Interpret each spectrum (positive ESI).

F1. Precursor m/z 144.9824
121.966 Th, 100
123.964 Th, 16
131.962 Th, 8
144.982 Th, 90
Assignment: Reads as inorganic or metal-containing ion. Confidence 0.80. Eluted at 14.5 min.

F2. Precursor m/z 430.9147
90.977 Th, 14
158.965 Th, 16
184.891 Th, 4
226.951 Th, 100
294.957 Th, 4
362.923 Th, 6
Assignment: Reads as inorganic or metal-containing ion. Confidence 0.80. Eluted at 14.6 min.

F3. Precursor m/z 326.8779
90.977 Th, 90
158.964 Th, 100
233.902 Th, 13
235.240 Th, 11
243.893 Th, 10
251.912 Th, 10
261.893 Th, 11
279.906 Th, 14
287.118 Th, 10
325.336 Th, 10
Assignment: Reads as inorganic or metal-containing ion. A better scan would help confirm this. Confidence 0.76. Eluted at 14.4 min.

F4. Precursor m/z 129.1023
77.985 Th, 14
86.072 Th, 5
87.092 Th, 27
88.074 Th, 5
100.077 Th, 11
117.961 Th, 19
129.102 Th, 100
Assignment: [M+H]+ of C6H12N2O; best candidate, uncertain: 1-Acetylpiperazine, CC(=O)N1CCNCC1. Confidence 0.66. Eluted at 14.6 min.
Assigned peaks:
  129.102 C6H13N2O+ (precursor)
  100.077 C5H10NO+ loss of CH3N
  87.092 C4H11N2+ loss of C2H2O
Ranked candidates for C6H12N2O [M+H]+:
  1-Acetylpiperazine, CC(=O)N1CCNCC1, p=0.66
  other, p=0.34

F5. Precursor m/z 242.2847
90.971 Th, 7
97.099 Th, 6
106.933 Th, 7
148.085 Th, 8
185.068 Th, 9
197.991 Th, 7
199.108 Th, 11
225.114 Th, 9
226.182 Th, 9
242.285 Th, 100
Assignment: Tentative composition C16H36N+. Eluted at 14.5 min.

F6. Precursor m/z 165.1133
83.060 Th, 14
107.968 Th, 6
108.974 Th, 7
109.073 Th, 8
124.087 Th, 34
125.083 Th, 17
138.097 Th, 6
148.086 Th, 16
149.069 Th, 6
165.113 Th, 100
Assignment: Tentative composition C8H13N4+. Confidence 0.84. Eluted at 14.5 min.
Assigned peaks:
  165.113 C8H13N4+ (precursor)
  148.086 C8H10N3+ loss of NH3
  125.083 C5H9N4+ loss of C3H4
  124.087 C6H10N3+ loss of C2H3N
  83.060 C4H7N2+ loss of C4H6N2

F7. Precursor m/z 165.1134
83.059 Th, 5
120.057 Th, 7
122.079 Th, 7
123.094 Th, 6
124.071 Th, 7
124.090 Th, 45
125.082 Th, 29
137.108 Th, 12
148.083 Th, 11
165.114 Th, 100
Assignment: Tentative composition C8H13N4+. Eluted at 14.5 min.

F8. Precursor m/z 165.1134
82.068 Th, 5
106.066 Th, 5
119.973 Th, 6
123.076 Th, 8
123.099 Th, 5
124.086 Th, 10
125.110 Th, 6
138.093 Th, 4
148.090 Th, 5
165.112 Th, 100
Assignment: Tentative composition C8H13N4+. Eluted at 14.5 min.

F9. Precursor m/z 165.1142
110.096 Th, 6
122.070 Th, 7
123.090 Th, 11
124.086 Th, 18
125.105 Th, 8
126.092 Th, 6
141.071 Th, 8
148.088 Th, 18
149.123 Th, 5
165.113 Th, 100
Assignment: Tentative composition C8H13N4+. Eluted at 14.5 min.

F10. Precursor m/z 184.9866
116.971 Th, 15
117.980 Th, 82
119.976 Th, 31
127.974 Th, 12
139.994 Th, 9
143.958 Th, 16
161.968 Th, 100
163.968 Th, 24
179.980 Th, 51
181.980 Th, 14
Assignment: Reads as inorganic or metal-containing ion. Confidence 0.80. Eluted at 14.6 min.

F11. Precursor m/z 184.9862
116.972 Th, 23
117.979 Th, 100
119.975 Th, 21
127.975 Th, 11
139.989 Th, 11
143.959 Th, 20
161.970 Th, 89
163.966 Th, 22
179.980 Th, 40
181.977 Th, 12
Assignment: Reads as inorganic or metal-containing ion. Confidence 0.80. Eluted at 14.6 min.

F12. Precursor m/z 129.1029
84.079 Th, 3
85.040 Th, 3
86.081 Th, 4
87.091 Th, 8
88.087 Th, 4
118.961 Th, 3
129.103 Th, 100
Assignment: Ion C6H13N2O+, likely [M+H]+ of C6H12N2O; structure open. Confidence 0.89. Eluted at 14.6 min.
Assigned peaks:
  129.103 C6H13N2O+ (precursor)
  87.091 C4H11N2+ loss of C2H2O
  85.040 C3H5N2O+ loss of C3H8
Ranked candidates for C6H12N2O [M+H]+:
  1-Acetylpiperazine, CC(=O)N1CCNCC1, p=0.13
  other, p=0.87

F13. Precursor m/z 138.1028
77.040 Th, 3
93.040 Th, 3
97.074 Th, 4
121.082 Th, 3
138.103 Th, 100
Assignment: The ion is C7H12N3+. A better scan would help confirm this. Eluted at 14.6 min.

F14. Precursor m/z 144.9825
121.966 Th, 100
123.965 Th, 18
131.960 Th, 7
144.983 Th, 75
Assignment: Reads as inorganic or metal-containing ion. A better scan would help confirm this. Confidence 0.75. Eluted at 14.5 min.

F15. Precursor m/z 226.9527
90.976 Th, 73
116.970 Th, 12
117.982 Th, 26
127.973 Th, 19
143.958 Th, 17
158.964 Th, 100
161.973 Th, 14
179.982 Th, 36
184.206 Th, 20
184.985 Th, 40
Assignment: Reads as inorganic or metal-containing ion. A better scan would help confirm this. Confidence 0.78. Eluted at 14.4 min.

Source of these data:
Source: Citrus sinensis
Instrument: maXis 4G
Preparation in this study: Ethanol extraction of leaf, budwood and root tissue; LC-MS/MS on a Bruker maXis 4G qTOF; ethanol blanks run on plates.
Material: Leaf
Strain: Hamlin scion
Disease rating: 3
Setting: orchard grove
Genotype: rootstock Swingle
Extract: ethanol
Study: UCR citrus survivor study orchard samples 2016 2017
